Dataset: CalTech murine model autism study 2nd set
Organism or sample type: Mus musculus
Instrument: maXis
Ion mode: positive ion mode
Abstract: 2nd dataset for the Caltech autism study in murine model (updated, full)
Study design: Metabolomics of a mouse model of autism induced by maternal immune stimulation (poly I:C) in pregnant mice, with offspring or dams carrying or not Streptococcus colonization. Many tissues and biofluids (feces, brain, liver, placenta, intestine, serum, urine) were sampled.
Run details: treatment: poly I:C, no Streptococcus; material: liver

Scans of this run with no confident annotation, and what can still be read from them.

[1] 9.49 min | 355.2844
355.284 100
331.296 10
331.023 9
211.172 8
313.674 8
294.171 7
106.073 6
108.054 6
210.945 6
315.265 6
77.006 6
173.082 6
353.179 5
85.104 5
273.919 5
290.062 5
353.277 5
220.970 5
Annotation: Composition C21H39O4+; not identified further. A better scan would help confirm this.

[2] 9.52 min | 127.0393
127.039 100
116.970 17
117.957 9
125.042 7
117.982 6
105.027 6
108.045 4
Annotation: Best ion formula, uncertain: C6H7O3+.

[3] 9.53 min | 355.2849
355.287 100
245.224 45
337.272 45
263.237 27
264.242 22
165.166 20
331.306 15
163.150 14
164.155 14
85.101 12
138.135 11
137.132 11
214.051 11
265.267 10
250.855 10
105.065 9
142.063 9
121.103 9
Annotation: Composition C21H39O4+; not identified further.

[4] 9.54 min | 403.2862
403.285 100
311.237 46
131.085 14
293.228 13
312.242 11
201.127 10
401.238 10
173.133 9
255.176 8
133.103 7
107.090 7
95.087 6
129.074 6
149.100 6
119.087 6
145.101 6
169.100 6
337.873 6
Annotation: Best ion formula, uncertain: C25H39O4+. (p = 0.83).
Ranked candidates for C25H38O4 [M+H]+: CCC(=O)OC1CCC2C3CCC45CC6(O)CC(CC(C6)C4(C)C3CCC12C)O5 0.08; COC(=O)CCC1CCC2C3C(C(=O)OC)CC4=CCCCC4(C)C3CCC12C 0.04; other 0.88
Fragment ions: m/z 95.087 C7H11+; m/z 119.087 C9H11+; m/z 131.085 C10H11+; m/z 145.101 C11H13+; m/z 173.133 C13H17+; m/z 201.127 C14H17O+; m/z 255.176 C18H23O+; m/z 293.228 C22H29+; m/z 311.237 C22H31O+; m/z 403.285 C25H39O4+ precursor

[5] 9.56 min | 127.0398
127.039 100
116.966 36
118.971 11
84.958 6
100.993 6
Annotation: Best ion formula, uncertain: C6H7O3+. A better scan would help confirm this.

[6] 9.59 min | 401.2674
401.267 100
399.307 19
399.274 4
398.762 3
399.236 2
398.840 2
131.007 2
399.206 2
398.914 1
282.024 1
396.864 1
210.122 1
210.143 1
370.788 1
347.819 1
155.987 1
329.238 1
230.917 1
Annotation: Composition C23H38NaO4+; not identified further. This ion alone may not settle the call.

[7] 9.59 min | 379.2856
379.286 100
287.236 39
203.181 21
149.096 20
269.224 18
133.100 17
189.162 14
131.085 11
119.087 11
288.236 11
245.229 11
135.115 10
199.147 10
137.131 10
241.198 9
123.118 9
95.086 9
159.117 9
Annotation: Tentatively the lipid MG 20:4 (C23H38O4, [M+H]+).

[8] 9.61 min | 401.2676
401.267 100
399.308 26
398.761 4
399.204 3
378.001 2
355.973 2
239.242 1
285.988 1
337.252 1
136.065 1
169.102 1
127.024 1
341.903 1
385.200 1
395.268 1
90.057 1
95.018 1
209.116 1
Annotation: Best ion formula, uncertain: C23H38NaO4+. This ion alone may not settle the call.

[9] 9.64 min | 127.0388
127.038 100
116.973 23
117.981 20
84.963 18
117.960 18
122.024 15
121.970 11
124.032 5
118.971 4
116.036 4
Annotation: Best ion formula, uncertain: C6H7O3+. A better scan would help confirm this.

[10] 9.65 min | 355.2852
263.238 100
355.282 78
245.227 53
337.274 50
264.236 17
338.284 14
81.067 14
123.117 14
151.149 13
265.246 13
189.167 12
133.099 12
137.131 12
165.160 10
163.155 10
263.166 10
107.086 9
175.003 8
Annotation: Mass differences fit H2O to 337.274. Formula candidates: C21H39O4+ 0.95. Top candidate: [M+H]+ of C21H38O4. If C21H39O4+: assigned ions: 337.274 C21H37O3+, 263.238 C18H31O+, 245.227 C18H29+, 151.149 C11H19+, 123.117 C9H15+, 107.086 C8H11+.

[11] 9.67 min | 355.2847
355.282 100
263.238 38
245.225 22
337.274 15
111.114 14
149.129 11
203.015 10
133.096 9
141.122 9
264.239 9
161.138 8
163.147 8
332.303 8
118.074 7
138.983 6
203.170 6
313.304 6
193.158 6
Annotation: Mass differences fit H2O to 337.274.

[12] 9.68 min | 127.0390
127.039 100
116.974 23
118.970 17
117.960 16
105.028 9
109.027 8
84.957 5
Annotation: Reads as inorganic or metal-containing ion. (p = 0.80)

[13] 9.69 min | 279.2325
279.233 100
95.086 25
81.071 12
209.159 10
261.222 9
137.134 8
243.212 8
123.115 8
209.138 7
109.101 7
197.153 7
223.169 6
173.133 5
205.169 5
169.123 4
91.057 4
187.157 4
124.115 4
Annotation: Composition C18H31O2+; not identified further.

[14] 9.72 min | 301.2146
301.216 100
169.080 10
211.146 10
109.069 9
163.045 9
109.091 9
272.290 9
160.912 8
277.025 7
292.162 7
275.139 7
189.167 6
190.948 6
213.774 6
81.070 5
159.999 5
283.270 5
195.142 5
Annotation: Composition C18H30NaO2+; not identified further. This ion alone may not settle the call.

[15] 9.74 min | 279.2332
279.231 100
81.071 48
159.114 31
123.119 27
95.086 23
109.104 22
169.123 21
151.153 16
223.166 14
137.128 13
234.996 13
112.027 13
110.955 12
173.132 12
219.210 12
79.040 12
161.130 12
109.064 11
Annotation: Composition C18H31O2+; not identified further.
